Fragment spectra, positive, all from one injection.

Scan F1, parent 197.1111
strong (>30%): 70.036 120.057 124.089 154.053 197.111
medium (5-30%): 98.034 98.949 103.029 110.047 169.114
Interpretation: No confident formula. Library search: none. Eluted at 1.3 min.

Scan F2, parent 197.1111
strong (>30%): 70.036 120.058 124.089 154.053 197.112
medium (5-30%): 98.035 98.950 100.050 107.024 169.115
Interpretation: Mass differences fit CO to 169.115. Fragments with one fitting formula: 100.050 C3H6N3O+. No confident formula. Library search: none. Eluted at 1.3 min.

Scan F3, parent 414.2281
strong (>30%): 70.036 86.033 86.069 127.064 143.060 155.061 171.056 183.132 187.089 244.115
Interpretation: Fragments with one fitting formula: 143.060 C9H7N2+. No confident formula. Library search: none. Eluted at 1.3 min.

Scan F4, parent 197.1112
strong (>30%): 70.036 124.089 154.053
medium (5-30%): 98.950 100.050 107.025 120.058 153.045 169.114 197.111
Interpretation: Fragments with one fitting formula: 100.050 C3H6N3O+. No confident formula. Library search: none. Eluted at 1.4 min.

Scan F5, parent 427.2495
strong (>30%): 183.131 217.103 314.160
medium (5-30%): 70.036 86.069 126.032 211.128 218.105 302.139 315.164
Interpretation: No confident formula. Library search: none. Eluted at 1.4 min.

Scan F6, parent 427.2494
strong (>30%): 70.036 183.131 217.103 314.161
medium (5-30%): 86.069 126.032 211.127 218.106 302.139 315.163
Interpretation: No confident formula. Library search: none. Eluted at 1.4 min.

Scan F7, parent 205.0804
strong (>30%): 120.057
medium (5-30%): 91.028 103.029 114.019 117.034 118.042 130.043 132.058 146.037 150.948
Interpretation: Fragments with one fitting formula: 114.019 C4H4NO3+. No confident formula. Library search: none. Eluted at 1.5 min.

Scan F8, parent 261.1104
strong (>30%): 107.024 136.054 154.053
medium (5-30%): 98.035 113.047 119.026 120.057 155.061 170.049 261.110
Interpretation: Fragments with one fitting formula: 155.061 C10H7N2+, 98.035 C3H4N3O+. No confident formula. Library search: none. Eluted at 1.6 min.

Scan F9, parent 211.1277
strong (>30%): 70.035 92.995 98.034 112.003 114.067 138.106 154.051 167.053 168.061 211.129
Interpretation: Fragments with one fitting formula: 114.067 C4H8N3O+. No confident formula. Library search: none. Eluted at 1.6 min.

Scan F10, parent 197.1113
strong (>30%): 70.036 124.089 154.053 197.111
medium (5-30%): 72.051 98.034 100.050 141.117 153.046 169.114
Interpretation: Fragments with one fitting formula: 100.050 C3H6N3O+. No confident formula. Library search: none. Eluted at 1.6 min.

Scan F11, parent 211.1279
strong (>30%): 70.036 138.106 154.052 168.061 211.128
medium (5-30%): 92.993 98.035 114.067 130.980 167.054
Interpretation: No confident formula. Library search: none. Eluted at 1.6 min.

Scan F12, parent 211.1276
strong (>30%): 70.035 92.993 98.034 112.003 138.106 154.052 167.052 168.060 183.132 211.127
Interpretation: Mass differences fit CO to 183.132. No confident formula. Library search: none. Eluted at 1.6 min.

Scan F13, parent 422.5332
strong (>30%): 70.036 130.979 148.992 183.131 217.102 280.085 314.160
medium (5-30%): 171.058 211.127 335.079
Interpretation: Likely inorganic or metal-containing ion. A better scan would help confirm this. Estimated probability 0.76. Eluted at 1.6 min.

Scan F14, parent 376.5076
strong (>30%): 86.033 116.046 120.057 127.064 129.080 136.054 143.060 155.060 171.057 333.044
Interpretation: Likely inorganic or metal-containing ion. A better scan would help confirm this. Estimated probability 0.78. Eluted at 1.7 min.

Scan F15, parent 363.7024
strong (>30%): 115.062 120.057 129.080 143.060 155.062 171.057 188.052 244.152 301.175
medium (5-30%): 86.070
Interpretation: Fragments with one fitting formula: 143.060 C9H7N2+. No confident formula. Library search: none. Eluted at 1.7 min.

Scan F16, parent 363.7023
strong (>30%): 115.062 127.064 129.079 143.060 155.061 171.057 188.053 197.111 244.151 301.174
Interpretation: Fragments with one fitting formula: 143.060 C9H7N2+. No confident formula. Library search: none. Eluted at 1.7 min.

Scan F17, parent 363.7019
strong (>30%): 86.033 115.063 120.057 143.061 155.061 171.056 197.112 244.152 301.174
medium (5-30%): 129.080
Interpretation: Fragments with one fitting formula: 143.061 C9H7N2+. No confident formula. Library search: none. Eluted at 1.8 min.

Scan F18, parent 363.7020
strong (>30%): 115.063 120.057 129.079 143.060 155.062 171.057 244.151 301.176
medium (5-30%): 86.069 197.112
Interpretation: Fragments with one fitting formula: 143.060 C9H7N2+. No confident formula. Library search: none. Eluted at 1.8 min.

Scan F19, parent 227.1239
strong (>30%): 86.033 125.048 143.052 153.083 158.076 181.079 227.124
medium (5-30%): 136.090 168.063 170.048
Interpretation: No confident formula. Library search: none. Eluted at 1.8 min.

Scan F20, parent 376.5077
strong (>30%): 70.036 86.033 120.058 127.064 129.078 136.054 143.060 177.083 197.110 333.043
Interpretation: Likely inorganic or metal-containing ion. A better scan would help confirm this. Estimated probability 0.78. Eluted at 1.8 min.

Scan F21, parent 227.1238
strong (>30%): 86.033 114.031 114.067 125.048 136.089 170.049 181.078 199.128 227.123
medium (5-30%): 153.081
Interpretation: Mass differences fit CO to 199.128. No confident formula. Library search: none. Eluted at 1.9 min.

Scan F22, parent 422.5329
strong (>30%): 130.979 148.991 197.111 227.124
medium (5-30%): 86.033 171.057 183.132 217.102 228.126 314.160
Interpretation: Likely inorganic or metal-containing ion. A better scan would help confirm this. Estimated probability 0.78. Eluted at 1.9 min.

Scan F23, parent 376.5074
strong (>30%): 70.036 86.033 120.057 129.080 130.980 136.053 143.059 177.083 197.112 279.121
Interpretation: Likely inorganic or metal-containing ion. A better scan would help confirm this. Estimated probability 0.78. Eluted at 1.9 min.

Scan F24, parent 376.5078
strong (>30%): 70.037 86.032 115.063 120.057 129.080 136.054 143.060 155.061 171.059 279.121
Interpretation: Likely inorganic or metal-containing ion. A better scan would help confirm this. Estimated probability 0.78. Eluted at 1.9 min.

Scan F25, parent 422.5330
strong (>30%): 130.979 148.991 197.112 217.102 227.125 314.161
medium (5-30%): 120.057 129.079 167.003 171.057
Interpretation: Likely inorganic or metal-containing ion. A better scan would help confirm this. Estimated probability 0.78. Eluted at 1.9 min.

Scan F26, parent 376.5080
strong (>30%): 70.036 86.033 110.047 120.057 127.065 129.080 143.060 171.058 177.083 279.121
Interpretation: Likely inorganic or metal-containing ion. A better scan would help confirm this. Estimated probability 0.73. Eluted at 2.0 min.

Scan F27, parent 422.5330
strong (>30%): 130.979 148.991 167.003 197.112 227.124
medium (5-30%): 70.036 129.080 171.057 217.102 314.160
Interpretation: Likely inorganic or metal-containing ion. A better scan would help confirm this. Estimated probability 0.78. Eluted at 2.0 min.

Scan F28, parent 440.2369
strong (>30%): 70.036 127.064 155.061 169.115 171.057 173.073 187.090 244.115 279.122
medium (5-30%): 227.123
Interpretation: Fragments with one fitting formula: 155.061 C10H7N2+. No confident formula. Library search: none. Eluted at 2.0 min.

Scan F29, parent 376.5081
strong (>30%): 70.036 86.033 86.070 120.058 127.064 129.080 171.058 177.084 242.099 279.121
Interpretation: Likely inorganic or metal-containing ion. A better scan would help confirm this. Estimated probability 0.77. Eluted at 2.0 min.

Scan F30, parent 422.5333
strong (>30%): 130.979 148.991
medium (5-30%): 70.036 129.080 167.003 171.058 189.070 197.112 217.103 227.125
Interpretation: Likely inorganic or metal-containing ion. A better scan would help confirm this. Estimated probability 0.78. Eluted at 2.0 min.

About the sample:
Species named by the depositors: Skin microbe isolates
Instrument: impact HD
Sample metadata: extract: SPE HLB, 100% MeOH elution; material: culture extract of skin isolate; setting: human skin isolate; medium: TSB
Project: Human Skin Microbiome Isolates
Tags: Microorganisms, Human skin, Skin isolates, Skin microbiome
